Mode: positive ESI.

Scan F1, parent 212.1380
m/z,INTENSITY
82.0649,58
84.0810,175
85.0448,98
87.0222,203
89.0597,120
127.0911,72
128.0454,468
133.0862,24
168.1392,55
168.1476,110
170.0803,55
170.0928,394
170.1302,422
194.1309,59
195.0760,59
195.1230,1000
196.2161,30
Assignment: Mass differences fit CO2 to 168.1476. Fragments with one fitting formula: 170.0928 C7H12N3O2+, 89.0597 C4H9O2+, 84.0810 C5H10N+, 82.0649 C5H8N+. Commonly read as 84.0810 (lysine or pipecolate immonium), though other structures fit. It comes off at 180 s.

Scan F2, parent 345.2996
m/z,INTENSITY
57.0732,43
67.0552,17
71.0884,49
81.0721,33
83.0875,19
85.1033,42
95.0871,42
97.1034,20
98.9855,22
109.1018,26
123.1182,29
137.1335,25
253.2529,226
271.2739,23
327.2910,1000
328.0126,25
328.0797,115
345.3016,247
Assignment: A weak lead: MG 17:0, C20H40O4, [M+H]+. This scan alone may not settle the call. It comes off at 186 s.
Peaks:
- 253.2529 C17H33O+ (loss of C3H8O3)
- 327.2910 C20H39O3+ (loss of H2O)
- 345.3016 C20H41O4+ (precursor)

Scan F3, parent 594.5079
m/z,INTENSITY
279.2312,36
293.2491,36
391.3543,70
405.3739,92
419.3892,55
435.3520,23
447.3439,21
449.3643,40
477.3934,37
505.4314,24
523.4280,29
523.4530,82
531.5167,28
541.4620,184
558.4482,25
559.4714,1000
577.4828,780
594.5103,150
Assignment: C36H68NO5+; most likely C36H64O5 as [M+NH4]+. No structure assigned. It comes off at 187 s.
Peaks:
- 405.3739 C27H49O2+ (loss of C9H19NO3)
- 419.3892 C28H51O2+ (loss of C8H17NO3)
- 523.4530 C36H59O2+ (loss of H9NO3)
- 541.4620 C36H61O3+ (loss of 2 H2O + NH3)
- 559.4714 C36H63O4+ (loss of H2O + NH3)
- 577.4828 C36H65O5+ (loss of NH3)
- 594.5103 C36H68NO5+ (precursor)

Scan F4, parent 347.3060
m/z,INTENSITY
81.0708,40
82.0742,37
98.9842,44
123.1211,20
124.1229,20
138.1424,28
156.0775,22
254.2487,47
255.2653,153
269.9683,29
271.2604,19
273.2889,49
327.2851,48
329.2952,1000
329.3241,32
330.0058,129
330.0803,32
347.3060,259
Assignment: Ion formula probably C20H44O2P+. This scan alone may not settle the call. It comes off at 191 s.

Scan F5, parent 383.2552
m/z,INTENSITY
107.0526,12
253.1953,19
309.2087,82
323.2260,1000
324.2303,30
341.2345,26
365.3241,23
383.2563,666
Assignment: Ion formula probably C20H40KO4+. Another ion of the same compound would help confirm this. It comes off at 193 s.

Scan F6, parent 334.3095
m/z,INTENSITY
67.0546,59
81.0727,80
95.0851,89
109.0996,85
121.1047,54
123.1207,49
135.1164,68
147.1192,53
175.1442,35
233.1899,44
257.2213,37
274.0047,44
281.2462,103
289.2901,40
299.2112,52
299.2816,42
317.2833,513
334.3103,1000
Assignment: Composition C22H40NO+; not identified further. This scan alone may not settle the call. It comes off at 196 s.
Peaks:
- 67.0546 C5H7+
- 95.0851 C7H11+
- 135.1164 C10H15+ (loss of C12H25NO)
- 233.1899 C16H25O+ (loss of C6H15N)
- 289.2901 C21H37+ (loss of CH3NO)
- 317.2833 C22H37O+ (loss of NH3)
- 334.3103 C22H40NO+ (precursor)

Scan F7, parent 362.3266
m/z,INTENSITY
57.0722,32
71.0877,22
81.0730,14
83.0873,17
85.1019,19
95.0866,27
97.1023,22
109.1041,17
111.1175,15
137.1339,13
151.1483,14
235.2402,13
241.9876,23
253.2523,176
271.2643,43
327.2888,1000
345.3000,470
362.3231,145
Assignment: Probably MG 17:0, C20H40O4, as [M+NH4]+. It comes off at 197 s.
Peaks:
- 253.2523 C17H33O+ (loss of C3H11NO3)
- 271.2643 C17H35O2+ (loss of C3H9NO2)
- 327.2888 C20H39O3+ (loss of H2O + NH3)
- 345.3000 C20H41O4+ (loss of NH3)

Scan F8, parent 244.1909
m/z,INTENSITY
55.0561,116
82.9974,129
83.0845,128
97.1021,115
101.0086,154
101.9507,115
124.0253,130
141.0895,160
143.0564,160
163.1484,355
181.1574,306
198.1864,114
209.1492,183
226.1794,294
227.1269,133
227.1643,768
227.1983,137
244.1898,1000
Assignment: Mass differences fit NH3 to 227.1643, H2O to 226.1794, CH2O2 to 198.1864. Fragments with one fitting formula: 97.1021 C7H13+. It comes off at 199 s.

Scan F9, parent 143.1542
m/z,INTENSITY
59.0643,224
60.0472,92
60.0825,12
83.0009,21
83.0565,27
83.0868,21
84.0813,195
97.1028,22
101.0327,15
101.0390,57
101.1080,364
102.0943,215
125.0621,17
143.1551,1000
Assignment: C8H19N2+; most likely C8H18N2 as [M+H]+. No structure assigned. It comes off at 201 s.

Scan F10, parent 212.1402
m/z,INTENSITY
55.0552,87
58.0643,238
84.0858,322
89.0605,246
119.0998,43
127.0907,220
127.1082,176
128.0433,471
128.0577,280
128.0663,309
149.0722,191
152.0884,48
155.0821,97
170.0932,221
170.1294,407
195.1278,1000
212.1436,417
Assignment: Mass differences fit C2H2O to 170.1294, C3H6 to 170.0932. Fragments with one fitting formula: 155.0821 C7H11N2O2+, 89.0605 C4H9O2+, 55.0552 C4H7+. Commonly read as 89.0605 (polyethylene glycol unit), though other structures fit. It comes off at 201 s.

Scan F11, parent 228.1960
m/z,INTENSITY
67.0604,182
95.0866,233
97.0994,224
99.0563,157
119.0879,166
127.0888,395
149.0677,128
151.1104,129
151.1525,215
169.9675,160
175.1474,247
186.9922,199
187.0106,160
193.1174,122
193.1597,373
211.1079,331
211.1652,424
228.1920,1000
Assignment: Mass differences fit H2O + NH3 to 193.1597. Fragments with one fitting formula: 95.0866 C7H11+. It comes off at 202 s.

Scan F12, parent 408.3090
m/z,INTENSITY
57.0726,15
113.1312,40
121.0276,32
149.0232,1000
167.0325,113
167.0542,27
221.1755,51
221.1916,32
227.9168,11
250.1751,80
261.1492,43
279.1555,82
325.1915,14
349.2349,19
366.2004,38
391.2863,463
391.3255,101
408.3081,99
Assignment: C24H42NO4+; most likely C24H38O4 as [M+NH4]+. No structure assigned. It comes off at 202 s.
Possible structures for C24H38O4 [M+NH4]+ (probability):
- Bis(2-ethylhexyl) terephthalate, CCCCC(CC)COC(=O)c1ccc(C(=O)OCC(CC)CCCC)cc1: 30%
- bis(2-ethylhexyl) benzene-1,3-dicarboxylate, CCCCC(CC)COC(=O)c1cccc(C(=O)OCC(CC)CCCC)c1: 9%
- dioctyl benzene-1,4-dicarboxylate, CCCCCCCCOC(=O)c1ccc(C(=O)OCCCCCCCC)cc1: 6%
- bis(6-methylheptyl) benzene-1,3-dicarboxylate, CC(C)CCCCCOC(=O)c1cccc(C(=O)OCCCCCC(C)C)c1: 4%
- dioctyl benzene-1,3-dicarboxylate, CCCCCCCCOC(=O)c1cccc(C(=O)OCCCCCCCC)c1: 4%
- none of these: 47%
Peaks:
- 149.0232 C8H5O3+
- 221.1755 C11H25O4+ (loss of C13H17N)
- 391.2863 C24H39O4+ (loss of NH3)
- 408.3081 C24H42NO4+ (precursor)

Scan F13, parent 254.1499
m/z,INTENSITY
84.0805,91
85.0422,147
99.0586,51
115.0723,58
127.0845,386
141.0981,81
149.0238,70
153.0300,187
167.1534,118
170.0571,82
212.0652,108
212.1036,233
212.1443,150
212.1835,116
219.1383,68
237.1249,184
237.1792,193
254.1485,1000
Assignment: Mass differences fit C3H6 to 212.1036. Fragments with one fitting formula: 153.0300 C6H5N2O3+, 84.0805 C5H10N+. Commonly read as 84.0805 (lysine or pipecolate immonium), though other structures fit. It comes off at 205 s.

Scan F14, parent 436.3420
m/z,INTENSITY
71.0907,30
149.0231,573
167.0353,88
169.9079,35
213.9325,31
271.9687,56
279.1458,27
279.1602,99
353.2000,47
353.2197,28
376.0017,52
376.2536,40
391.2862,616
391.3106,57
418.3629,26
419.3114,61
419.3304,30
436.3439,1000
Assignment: Ion formula probably C26H46NO4+. This scan alone may not settle the call. It comes off at 210 s.
Possible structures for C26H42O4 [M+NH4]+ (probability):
- 2-octadecoxycarbonylbenzoic acid, CCCCCCCCCCCCCCCCCCOC(=O)c1ccccc1C(=O)O: 11%
- Dinonyl phthalate, CCCCCCCCCOC(=O)c1ccccc1C(=O)OCCCCCCCCC: 10%
- Octyl decyl phthalate, CCCCCCCCCCOC(=O)c1ccccc1C(=O)OCCCCCCCC: 5%
- 1-O-heptyl 2-O-undecyl benzene-1,2-dicarboxylate, CCCCCCCCCCCOC(=O)c1ccccc1C(=O)OCCCCCCC: 3%
- none of these: 71%
Peaks:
- 149.0231 C8H5O3+
- 167.0353 C8H7O4+
- 279.1602 C16H23O4+ (loss of C10H23N)
- 391.2862 C24H39O4+ (loss of C2H7N)
- 436.3439 C26H46NO4+ (precursor)

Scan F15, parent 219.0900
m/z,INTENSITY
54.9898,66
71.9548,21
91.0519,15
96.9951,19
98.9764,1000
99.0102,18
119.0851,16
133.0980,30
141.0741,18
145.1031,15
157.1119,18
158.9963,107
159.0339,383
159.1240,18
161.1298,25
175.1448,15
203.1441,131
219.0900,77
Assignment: Likely metal adduct ion. It comes off at 219 s.

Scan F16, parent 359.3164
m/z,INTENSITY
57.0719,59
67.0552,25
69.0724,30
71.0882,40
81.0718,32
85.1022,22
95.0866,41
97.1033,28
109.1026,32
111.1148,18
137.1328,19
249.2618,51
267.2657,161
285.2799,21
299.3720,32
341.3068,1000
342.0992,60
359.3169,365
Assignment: A weak lead: MG 18:0, C21H42O4, [M+H]+. This scan alone may not settle the call. It comes off at 221 s.
Peaks:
- 95.0866 C7H11+
- 341.3068 C21H41O3+ (loss of H2O)
- 359.3169 C21H43O4+ (precursor)

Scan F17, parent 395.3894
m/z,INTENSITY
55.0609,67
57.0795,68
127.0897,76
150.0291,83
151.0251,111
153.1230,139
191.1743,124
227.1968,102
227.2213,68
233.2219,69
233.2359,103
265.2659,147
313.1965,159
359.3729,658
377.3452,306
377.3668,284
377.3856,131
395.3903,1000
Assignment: Composition C26H51O2+; not identified further. This scan alone may not settle the call. It comes off at 222 s.

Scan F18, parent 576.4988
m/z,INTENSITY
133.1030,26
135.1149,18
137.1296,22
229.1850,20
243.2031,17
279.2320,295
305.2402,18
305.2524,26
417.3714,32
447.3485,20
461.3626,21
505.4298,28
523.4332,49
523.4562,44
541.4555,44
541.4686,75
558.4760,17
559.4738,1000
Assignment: Mass differences fit NH3 to 559.4738. Formula candidates: C36H66NO4+ 0.83. Top candidate: [M+NH4]+ of C36H62O4. If C36H66NO4+: fragments: 559.4738 C36H63O4+, 279.2320 C18H31O2+. It comes off at 223 s.

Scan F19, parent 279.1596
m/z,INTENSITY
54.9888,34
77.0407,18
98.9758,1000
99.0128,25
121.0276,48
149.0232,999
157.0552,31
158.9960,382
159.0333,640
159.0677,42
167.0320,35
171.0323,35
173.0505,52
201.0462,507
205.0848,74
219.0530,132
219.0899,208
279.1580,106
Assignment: Reads as calcium adduct ion (CaC10H27N2O4+). It comes off at 227 s.

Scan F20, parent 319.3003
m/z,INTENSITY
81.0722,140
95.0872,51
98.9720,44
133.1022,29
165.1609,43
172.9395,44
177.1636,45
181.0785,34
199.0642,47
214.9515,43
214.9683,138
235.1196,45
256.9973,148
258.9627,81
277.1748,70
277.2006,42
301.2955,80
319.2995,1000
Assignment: Ion formula probably C22H39O+. This scan alone may not settle the call. It comes off at 232 s.

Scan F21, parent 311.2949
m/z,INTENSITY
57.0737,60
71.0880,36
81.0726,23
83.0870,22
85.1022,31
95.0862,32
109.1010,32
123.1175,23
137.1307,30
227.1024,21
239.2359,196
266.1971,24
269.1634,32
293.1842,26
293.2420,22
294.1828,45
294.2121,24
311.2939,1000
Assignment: Composition C20H39O2+; not identified further. This scan alone may not settle the call. It comes off at 235 s.

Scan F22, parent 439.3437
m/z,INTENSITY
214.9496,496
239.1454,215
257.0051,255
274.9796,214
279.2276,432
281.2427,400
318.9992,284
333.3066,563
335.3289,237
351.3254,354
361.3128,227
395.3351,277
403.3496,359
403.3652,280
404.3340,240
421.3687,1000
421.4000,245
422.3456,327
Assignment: Ion formula probably C26H47O5+. This scan alone may not settle the call. It comes off at 244 s.

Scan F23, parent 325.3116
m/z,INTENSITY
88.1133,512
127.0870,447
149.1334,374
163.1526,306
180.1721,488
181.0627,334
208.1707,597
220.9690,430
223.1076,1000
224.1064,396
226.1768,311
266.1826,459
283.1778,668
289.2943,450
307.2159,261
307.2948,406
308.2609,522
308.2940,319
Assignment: Fragments with one fitting formula: 88.1133 C5H14N+. It comes off at 245 s.

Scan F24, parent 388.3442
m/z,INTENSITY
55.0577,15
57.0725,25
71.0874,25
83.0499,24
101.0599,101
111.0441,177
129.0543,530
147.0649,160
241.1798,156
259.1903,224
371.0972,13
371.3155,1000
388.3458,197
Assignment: [M+NH4]+ of C22H42O4, probably Di(2-ethylhexyl) adipate, CCCCC(CC)COC(=O)CCCCC(=O)OCC(CC)CCCC. Class: Fatty Acyls. It comes off at 253 s.
Possible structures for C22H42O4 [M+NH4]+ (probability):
- Di(2-ethylhexyl) adipate, CCCCC(CC)COC(=O)CCCCC(=O)OCC(CC)CCCC: 85%
- Dioctyl adipate, CCCCCCCCOC(=O)CCCCC(=O)OCCCCCCCC: 7%
- none of these: 8%
Peaks:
- 101.0599 C5H9O2+
- 111.0441 C6H7O2+
- 129.0543 C6H9O3+
- 147.0649 C6H11O4+
- 259.1903 C14H27O4+ (loss of C8H19N)
- 371.3155 C22H43O4+ (loss of NH3)
- 388.3458 C22H46NO4+ (precursor)

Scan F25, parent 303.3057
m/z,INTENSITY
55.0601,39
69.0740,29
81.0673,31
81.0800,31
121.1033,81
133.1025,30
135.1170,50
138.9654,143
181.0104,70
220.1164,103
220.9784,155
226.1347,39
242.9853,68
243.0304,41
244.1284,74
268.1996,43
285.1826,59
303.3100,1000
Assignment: Fragments with one fitting formula: 135.1170 C10H15+, 133.1025 C10H13+. It comes off at 269 s.

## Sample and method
Species: Homo sapiens
Study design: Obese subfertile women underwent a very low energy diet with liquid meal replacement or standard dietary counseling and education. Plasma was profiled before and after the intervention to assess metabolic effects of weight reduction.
This injection: material: plasma
Study: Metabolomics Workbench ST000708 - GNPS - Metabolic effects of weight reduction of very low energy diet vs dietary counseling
